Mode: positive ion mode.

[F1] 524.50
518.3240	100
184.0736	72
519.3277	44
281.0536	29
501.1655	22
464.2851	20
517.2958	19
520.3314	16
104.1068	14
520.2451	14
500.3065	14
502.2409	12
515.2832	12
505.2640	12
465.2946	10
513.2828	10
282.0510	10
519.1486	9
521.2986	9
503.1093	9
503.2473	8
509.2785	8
Reads as siloxane background ion. A better scan would help confirm this. RT = 16.1 min

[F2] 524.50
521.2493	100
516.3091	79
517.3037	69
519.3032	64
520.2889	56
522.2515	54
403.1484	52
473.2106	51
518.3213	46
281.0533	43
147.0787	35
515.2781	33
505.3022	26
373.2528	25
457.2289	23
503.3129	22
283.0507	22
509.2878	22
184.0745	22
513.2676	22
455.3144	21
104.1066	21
Reads as siloxane background ion. A better scan would help confirm this. RT = 16.4 min

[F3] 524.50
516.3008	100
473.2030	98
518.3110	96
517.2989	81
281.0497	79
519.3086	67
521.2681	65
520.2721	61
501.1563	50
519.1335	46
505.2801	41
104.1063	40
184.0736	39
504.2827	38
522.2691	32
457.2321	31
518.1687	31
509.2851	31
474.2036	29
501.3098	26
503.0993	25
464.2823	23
Reads as siloxane background ion. A better scan would help confirm this. RT = 16.3 min

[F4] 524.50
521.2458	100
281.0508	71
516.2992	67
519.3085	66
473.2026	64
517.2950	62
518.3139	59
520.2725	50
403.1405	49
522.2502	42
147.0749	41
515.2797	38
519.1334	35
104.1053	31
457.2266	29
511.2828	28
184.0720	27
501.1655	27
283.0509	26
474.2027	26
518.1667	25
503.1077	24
Reads as siloxane background ion. A better scan would help confirm this. RT = 16.3 min

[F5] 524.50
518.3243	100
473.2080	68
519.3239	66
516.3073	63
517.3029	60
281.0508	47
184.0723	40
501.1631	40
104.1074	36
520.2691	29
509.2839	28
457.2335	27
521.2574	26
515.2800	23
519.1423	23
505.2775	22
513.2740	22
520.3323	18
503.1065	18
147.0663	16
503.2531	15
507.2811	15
Reads as siloxane background ion. A better scan would help confirm this. RT = 16.2 min

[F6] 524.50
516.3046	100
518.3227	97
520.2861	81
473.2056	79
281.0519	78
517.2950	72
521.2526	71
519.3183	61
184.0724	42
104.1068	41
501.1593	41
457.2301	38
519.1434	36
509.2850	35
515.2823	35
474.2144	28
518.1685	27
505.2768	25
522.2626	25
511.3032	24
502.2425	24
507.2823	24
Reads as siloxane background ion. A better scan would help confirm this. RT = 16.3 min

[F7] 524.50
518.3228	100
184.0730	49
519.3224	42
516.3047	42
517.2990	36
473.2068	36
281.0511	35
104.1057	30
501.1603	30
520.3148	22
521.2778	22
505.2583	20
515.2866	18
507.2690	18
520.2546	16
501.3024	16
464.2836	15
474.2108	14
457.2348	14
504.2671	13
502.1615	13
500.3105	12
Reads as siloxane background ion. A better scan would help confirm this. RT = 16.2 min

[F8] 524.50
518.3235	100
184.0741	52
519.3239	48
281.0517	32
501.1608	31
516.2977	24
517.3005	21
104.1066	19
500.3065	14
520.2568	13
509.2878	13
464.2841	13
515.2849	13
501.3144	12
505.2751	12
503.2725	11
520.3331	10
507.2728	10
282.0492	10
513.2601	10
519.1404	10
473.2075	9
Reads as siloxane background ion. A better scan would help confirm this. RT = 16.1 min

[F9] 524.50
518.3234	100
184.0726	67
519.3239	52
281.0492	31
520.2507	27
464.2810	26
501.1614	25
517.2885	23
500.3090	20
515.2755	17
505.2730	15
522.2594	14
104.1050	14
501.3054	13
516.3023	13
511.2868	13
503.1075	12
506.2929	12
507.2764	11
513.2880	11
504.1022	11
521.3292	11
Reads as siloxane background ion. A better scan would help confirm this. RT = 16.1 min

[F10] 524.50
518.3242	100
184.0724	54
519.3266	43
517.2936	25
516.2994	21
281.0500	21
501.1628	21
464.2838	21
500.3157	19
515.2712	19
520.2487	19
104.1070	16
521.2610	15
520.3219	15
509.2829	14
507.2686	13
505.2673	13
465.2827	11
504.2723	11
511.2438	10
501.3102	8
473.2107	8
Reads as siloxane background ion. A better scan would help confirm this. RT = 16.1 min

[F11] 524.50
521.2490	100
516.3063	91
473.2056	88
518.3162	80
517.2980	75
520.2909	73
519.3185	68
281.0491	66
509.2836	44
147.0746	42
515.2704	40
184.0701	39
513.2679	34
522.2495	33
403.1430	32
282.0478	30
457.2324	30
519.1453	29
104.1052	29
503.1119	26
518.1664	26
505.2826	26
Reads as siloxane background ion. A better scan would help confirm this. RT = 16.3 min

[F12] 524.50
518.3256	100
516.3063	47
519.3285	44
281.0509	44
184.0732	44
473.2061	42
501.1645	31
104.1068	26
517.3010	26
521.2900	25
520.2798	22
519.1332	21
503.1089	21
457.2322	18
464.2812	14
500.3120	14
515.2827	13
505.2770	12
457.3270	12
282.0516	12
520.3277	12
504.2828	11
Reads as siloxane background ion. A better scan would help confirm this. RT = 16.2 min

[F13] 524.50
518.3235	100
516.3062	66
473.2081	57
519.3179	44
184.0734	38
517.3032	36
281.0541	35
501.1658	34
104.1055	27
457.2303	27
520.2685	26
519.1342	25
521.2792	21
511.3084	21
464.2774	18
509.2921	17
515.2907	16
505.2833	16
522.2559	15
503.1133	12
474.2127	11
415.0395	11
Reads as siloxane background ion. A better scan would help confirm this. RT = 16.2 min

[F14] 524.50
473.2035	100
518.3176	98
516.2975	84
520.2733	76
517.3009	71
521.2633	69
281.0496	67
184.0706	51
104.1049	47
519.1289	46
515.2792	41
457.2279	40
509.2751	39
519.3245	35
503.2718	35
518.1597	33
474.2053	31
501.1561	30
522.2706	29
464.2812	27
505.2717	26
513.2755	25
Reads as siloxane background ion. A better scan would help confirm this. RT = 16.3 min

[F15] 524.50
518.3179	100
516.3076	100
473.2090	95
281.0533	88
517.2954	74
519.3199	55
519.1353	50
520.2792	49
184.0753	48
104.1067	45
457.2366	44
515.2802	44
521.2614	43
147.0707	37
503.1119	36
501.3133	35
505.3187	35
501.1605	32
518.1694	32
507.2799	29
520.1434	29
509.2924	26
Reads as siloxane background ion. A better scan would help confirm this. RT = 16.3 min

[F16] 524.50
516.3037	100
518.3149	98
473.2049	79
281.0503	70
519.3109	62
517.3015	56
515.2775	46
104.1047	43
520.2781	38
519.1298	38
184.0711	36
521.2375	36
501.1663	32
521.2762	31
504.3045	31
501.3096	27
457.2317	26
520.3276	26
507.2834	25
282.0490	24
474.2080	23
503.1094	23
Reads as siloxane background ion. A better scan would help confirm this. RT = 16.3 min

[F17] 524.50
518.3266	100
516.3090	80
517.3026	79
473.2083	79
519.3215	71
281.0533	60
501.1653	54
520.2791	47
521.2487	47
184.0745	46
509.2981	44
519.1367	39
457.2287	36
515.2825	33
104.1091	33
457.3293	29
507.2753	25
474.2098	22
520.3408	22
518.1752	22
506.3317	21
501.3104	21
Reads as siloxane background ion. A better scan would help confirm this. RT = 16.2 min

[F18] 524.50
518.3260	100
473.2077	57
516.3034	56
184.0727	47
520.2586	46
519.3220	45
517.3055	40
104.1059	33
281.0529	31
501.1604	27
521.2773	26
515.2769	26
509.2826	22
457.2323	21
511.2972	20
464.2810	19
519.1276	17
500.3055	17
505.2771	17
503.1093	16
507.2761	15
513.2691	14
Reads as siloxane background ion. A better scan would help confirm this. RT = 16.2 min

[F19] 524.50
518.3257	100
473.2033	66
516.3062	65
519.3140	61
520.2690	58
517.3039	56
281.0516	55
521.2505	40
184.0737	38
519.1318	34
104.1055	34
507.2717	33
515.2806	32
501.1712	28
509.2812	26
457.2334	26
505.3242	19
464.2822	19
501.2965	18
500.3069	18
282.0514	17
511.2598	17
Reads as siloxane background ion. A better scan would help confirm this. RT = 16.2 min

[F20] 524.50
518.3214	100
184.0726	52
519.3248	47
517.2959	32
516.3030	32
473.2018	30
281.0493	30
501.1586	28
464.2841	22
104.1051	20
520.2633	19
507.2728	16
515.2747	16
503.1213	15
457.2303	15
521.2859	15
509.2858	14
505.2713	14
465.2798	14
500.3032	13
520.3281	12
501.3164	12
Reads as siloxane background ion. A better scan would help confirm this. RT = 16.2 min

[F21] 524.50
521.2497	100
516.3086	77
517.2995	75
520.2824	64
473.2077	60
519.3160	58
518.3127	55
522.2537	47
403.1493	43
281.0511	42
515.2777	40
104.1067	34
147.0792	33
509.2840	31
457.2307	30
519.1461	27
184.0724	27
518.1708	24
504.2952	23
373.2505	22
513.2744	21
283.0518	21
Reads as siloxane background ion. A better scan would help confirm this. RT = 16.3 min

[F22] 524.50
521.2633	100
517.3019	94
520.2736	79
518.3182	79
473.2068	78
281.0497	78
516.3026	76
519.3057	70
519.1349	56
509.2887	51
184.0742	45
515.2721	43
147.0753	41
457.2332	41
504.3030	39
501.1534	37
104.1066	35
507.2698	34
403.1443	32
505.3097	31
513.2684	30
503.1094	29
Reads as siloxane background ion. A better scan would help confirm this. RT = 16.3 min

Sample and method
Organism or sample type: Homo sapiens
Acquired on: TripleTOF 5600+
Study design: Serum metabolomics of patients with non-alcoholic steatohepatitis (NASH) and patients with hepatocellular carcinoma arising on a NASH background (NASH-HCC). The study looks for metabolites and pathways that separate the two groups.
Clinical group: NASH with hepatocellular carcinoma
Method: SWATH positive mode
Material: serum
Project: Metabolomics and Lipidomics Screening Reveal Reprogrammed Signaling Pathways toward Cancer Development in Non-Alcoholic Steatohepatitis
